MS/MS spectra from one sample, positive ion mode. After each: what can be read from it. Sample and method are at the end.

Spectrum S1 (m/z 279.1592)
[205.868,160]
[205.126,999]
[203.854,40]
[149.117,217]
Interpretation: Tentative composition C16H23O4+. Much of the strong signal is not assigned to this ion. Eluted at 18.3 min.

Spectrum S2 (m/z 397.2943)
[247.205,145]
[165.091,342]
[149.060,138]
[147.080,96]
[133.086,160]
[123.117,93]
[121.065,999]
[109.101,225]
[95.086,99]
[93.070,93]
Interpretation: Tentatively nonoxynol 4, CCCCCCCCCc1ccc(OCCOCCOCCOCCO)cc1 or a related isomer (C23H40O5, [M+H]+). Eluted at 18.4 min.
Peaks:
- 247.205 C17H27O+
- 165.091 C10H13O2+
- 149.060 C9H9O2+
- 147.080 C10H11O+
- 123.117 C9H15+
- 121.065 C8H9O+
- 109.101 C8H13+
- 95.086 C7H11+
- 93.070 C7H9+
Chance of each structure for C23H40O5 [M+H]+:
- nonoxynol 4, CCCCCCCCCc1ccc(OCCOCCOCCOCCO)cc1 (8%)
- CCCCCCC(C)(C)c1ccc(OCCOCCOCCOCCO)cc1 (6%)
- none of these (86%)

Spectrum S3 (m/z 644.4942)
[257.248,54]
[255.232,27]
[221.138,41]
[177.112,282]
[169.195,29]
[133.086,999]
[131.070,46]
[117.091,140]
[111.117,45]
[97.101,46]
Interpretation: Tentatively CCCCCCCCCCCCOCCOCCOCCOCCOCCOCCOCCOCCOCCOCCO or a related isomer (C32H66O11, [M+NH4]+). Eluted at 18.4 min.
Peaks:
- 257.248 C16H33O2+
- 221.138 C10H21O5+
- 177.112 C8H17O4+
- 133.086 C6H13O3+
- 131.070 C6H11O3+
- 117.091 C6H13O2+
- 111.117 C8H15+
- 97.101 C7H13+
Chance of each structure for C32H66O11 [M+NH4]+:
- CCCCCCCCCCCCOCCOCCOCCOCCOCCOCCOCCOCCOCCOCCO (70%)
- none of these (30%)

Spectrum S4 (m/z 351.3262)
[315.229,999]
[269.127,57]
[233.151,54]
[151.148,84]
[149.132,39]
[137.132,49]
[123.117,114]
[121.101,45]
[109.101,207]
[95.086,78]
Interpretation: Tentative composition C23H43O2+. A better scan would help confirm this. Eluted at 18.5 min.

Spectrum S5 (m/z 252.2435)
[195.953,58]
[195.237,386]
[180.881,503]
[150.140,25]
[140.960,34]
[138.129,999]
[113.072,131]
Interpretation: Tentative composition C15H30N3+. A better scan would help confirm this. Much of the strong signal is not assigned to this ion. Eluted at 18.5 min.

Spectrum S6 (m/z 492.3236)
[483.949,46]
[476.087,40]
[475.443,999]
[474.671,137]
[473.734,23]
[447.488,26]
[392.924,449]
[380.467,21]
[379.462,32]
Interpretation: Tentative composition C28H47NO4P+. A better scan would help confirm this. Much of the strong signal is not assigned to this ion. Eluted at 18.6 min.

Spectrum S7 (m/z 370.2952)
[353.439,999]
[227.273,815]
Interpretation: Composition C21H40NO4+; not identified further. A better scan would help confirm this. Much of the strong signal is not assigned to this ion. Eluted at 18.7 min.

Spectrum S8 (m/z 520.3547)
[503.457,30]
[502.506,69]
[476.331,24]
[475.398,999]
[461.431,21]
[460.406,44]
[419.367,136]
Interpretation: Tentative composition C30H51NO4P+. A better scan would help confirm this. Eluted at 18.8 min.

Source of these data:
Source: Homo sapiens
Mass spectrometer: LTQ Orbitrap Velos
Preparation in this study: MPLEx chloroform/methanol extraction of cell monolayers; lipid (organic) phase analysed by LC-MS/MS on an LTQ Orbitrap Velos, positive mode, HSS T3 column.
Treatment: icMERS-CoV infection
Material: primary human airway epithelial cells
Time: 0 h
Method: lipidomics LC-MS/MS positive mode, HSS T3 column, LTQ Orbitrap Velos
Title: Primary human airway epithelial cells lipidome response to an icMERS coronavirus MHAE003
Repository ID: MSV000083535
